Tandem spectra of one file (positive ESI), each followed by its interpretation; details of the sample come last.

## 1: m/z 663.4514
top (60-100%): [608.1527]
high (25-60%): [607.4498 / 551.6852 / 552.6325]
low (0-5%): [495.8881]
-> The ion is C42H64O4P+. A better scan would help confirm this. Much of the strong signal is not assigned to this ion. Retention time: 20.8 min.

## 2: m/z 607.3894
top (60-100%): [495.2651 [C30H40O4P+]]
high (25-60%): [551.3285 [C34H48O4P+]]
mid (5-25%): [439.2029 [C26H32O4P+]]
low (0-5%): [383.1405 / 607.3911 [C38H56O4P+ precursor]]
-> Ion C38H56O4P+, likely [M+H]+ of C38H55O4P; structure open. Class: Organic phosphoric acids and derivatives. Retention time: 20.9 min.
Possible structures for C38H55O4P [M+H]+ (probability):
  CC(C)(C)c1ccc(OP(=O)(Oc2ccc(C(C)(C)C)cc2C(C)(C)C)Oc2ccc(C(C)(C)C)cc2C(C)(C)C)cc1 (in silico) 16%
  (2-tert-butylphenyl) bis(2,4-ditert-butylphenyl) phosphate, CC(C)(C)c1ccc(OP(=O)(Oc2ccccc2C(C)(C)C)Oc2ccc(C(C)(C)C)cc2C(C)(C)C)c(C(C)(C)C)c1 4%
  something else 80%

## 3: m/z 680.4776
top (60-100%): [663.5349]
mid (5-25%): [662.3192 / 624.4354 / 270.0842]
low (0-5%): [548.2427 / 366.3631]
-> Ion formula probably C42H67NO4P+. This ion alone may not settle the call. Much of the strong signal is not assigned to this ion. Retention time: 20.9 min.

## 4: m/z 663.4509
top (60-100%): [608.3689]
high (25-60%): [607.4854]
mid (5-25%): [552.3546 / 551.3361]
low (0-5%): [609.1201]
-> The ion is C42H64O4P+. A better scan would help confirm this. Much of the strong signal is not assigned to this ion. Retention time: 21.0 min.

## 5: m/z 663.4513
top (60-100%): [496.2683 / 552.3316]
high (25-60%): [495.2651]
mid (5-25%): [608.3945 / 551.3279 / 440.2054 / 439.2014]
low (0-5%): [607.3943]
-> [M+H]+ of C42H63O4P, probably Tris(2,4-di-tert-butylphenyl)phosphate, CC(C)(C)c1ccc(OP(=O)(Oc2ccc(C(C)(C)C)cc2C(C)(C)C)Oc2ccc(C(C)(C)C)cc2C(C)(C)C)c(C(C)(C)C)c1. Retention time: 21.1 min.

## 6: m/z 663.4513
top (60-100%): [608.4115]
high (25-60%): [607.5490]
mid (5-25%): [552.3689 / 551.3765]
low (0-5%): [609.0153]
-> [M+H]+ of C42H63O4P, probably Tris(2,4-di-tert-butylphenyl)phosphate, CC(C)(C)c1ccc(OP(=O)(Oc2ccc(C(C)(C)C)cc2C(C)(C)C)Oc2ccc(C(C)(C)C)cc2C(C)(C)C)c(C(C)(C)C)c1. Class: Organic phosphoric acids and derivatives. A better scan would help confirm this. Retention time: 21.2 min.
Possible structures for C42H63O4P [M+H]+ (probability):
  Tris(2,4-di-tert-butylphenyl)phosphate, CC(C)(C)c1ccc(OP(=O)(Oc2ccc(C(C)(C)C)cc2C(C)(C)C)Oc2ccc(C(C)(C)C)cc2C(C)(C)C)c(C(C)(C)C)c1 78%
  something else 22%

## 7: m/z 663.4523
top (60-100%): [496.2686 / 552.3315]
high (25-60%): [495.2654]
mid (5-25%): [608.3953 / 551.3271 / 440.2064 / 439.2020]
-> [M+H]+ of C42H63O4P, probably Tris(2,4-di-tert-butylphenyl)phosphate, CC(C)(C)c1ccc(OP(=O)(Oc2ccc(C(C)(C)C)cc2C(C)(C)C)Oc2ccc(C(C)(C)C)cc2C(C)(C)C)c(C(C)(C)C)c1. Retention time: 21.3 min.

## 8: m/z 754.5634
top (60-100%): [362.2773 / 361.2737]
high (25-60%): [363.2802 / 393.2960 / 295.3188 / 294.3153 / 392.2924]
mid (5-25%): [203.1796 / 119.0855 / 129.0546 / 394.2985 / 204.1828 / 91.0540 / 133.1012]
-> Small ions: 133.1012 C10H13+, 129.0546 C6H9O3+, 119.0855 C9H11+, 91.0540 C7H7+. No confident formula. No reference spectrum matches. Retention time: 21.6 min.

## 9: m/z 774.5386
top (60-100%): [184.0732]
mid (5-25%): [731.4984 [C41H73NaO7P+] / 633.5212 / 185.0768 / 164.0082 [C2H8NNaO4P+] / 120.9660 / 463.2218 [C23H37NaO6P+] / 307.2993 [C21H39O+] / 186.0775]
low (0-5%): [611.5404 / 145.9977 / 651.5307 / 445.2686 / 124.9996]
-> Ion formula probably C43H78NNaO7P+. Class: Glycerophospholipids. A better scan would help confirm this. Retention time: 21.7 min.

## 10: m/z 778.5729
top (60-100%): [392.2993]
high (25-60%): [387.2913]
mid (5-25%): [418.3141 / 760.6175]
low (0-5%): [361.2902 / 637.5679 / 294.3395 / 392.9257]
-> The ion is C45H81NO7P+. Retention time: 21.7 min.

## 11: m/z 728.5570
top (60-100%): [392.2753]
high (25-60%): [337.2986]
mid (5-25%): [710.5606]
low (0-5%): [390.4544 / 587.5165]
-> Ion formula probably C41H79NO7P+. Retention time: 21.9 min.

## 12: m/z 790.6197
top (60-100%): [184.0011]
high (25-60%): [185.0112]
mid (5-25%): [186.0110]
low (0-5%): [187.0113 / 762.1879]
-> A weak lead: PC 36:1, C44H86NO8P, [M+H]+. The selected precursor is its M+2 isotope peak. Retention time: 21.9 min.

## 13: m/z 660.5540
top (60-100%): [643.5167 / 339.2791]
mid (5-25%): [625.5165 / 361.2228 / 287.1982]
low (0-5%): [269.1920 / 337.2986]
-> The ion is C41H74NO5+. A better scan would help confirm this. Retention time: 22.1 min.

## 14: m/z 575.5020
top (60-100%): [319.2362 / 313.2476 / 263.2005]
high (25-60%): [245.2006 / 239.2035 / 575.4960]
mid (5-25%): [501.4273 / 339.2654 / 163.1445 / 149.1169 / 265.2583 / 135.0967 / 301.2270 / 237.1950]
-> Ion formula probably C37H67O4+. A better scan would help confirm this. Much of the strong signal is not assigned to this ion. Retention time: 22.2 min.

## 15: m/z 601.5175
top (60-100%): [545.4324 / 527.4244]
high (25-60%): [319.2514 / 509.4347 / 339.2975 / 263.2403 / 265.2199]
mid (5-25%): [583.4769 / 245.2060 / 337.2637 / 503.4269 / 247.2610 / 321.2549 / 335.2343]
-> Ion formula probably C39H69O4+. Much of the strong signal is not assigned to this ion. Retention time: 22.3 min.

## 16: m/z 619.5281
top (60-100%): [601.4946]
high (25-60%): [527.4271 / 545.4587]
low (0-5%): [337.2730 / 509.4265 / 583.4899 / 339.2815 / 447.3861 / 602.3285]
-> Ion formula probably C39H71O5+. This ion alone may not settle the call. Much of the strong signal is not assigned to this ion. Retention time: 22.3 min.

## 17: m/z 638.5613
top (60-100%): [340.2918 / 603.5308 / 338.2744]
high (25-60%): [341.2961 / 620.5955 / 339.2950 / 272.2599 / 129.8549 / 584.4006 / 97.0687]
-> Ion formula probably C39H74NO5+. The selected precursor is its M+2 isotope peak. Retention time: 22.3 min.

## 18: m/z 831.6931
top (60-100%): [184.0733 [C5H15NO4P+]]
mid (5-25%): [185.0768]
low (0-5%): [124.9997]
-> Ion C47H96N2O7P+, likely [M+H]+ of C47H95N2O7P; structure open. Retention time: 22.4 min.

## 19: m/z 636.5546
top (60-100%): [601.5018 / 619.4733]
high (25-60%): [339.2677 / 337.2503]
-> The ion is C39H74NO5+. A better scan would help confirm this. Retention time: 22.4 min.

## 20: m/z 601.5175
top (60-100%): [601.5183 [C39H69O4+ precursor]]
mid (5-25%): [95.0852 [C7H11+] / 545.4926 [C36H65O3+] / 109.1009 [C8H13+] / 263.2369 [C18H31O+] / 527.4819 [C36H63O2+] / 121.1010 [C9H13+] / 135.1168 [C10H15+] / 123.1167 [C9H15+] / 265.2523 [C18H33O+] / 97.1008 [C7H13+] / 149.1324 [C11H17+]]
low (0-5%): [137.1323 [C10H17+] / 107.0853 [C8H11+]]
-> Ion formula probably C39H69O4+. Retention time: 22.5 min.

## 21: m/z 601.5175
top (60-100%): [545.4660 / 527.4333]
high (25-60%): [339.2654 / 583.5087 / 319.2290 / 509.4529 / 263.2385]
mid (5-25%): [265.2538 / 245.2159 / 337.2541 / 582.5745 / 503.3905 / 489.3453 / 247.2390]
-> Ion formula probably C39H69O4+. A better scan would help confirm this. Much of the strong signal is not assigned to this ion. Retention time: 22.5 min.

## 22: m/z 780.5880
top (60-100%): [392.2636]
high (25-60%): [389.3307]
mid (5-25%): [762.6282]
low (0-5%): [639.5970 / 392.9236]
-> Ion formula probably C45H83NO7P+. A better scan would help confirm this. Retention time: 22.6 min.

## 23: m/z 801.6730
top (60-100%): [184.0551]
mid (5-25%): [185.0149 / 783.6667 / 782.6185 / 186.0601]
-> Ion formula probably C46H92N2O6P+. The selected precursor is its M+2 isotope peak. Retention time: 22.6 min.

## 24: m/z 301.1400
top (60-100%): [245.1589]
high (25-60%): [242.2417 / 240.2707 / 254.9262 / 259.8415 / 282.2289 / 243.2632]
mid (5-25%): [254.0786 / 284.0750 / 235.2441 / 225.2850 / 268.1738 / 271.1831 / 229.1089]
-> Ion formula probably C16H22NaO4+. A better scan would help confirm this. Retention time: 22.8 min.

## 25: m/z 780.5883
top (60-100%): [420.3522]
mid (5-25%): [361.2738 [C23H37O3+] / 762.6468]
low (0-5%): [655.7477]
-> The ion is C45H83NO7P+. Class: Glycerophospholipids. A better scan would help confirm this. Retention time: 22.9 min.

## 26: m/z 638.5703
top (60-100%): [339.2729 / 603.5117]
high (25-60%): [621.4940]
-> Ion formula probably C39H76NO5+. Much of the strong signal is not assigned to this ion. Retention time: 23.1 min.

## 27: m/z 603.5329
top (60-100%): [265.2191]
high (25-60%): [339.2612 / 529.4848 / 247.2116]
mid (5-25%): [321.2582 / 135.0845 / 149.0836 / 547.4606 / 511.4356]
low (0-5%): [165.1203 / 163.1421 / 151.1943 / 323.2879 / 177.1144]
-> The ion is C39H71O4+. A better scan would help confirm this. Much of the strong signal is not assigned to this ion. Retention time: 23.2 min.

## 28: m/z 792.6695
top (60-100%): [264.2682 [C18H34N+]]
mid (5-25%): [282.2795 [C18H36NO+] / 252.2674 [C17H34N+] / 614.6174]
low (0-5%): [792.6775 [C48H90NO7+ precursor] / 542.3488 / 156.1169 / 307.2647 / 311.0897 / 346.6785]
-> Likely the lipid HexCer 42:2;O2 (C48H91NO8, [M+H-H2O]+). Retention time: 23.3 min.

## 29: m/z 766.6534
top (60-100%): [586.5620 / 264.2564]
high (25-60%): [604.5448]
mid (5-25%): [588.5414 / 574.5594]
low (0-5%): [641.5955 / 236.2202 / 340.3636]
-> The ion is C46H88NO7+. A better scan would help confirm this. Retention time: 23.4 min.

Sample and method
Organism: Homo sapiens
Method: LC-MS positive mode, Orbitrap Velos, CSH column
Material: plasma
Extract: modified Folch chloroform/methanol
Title: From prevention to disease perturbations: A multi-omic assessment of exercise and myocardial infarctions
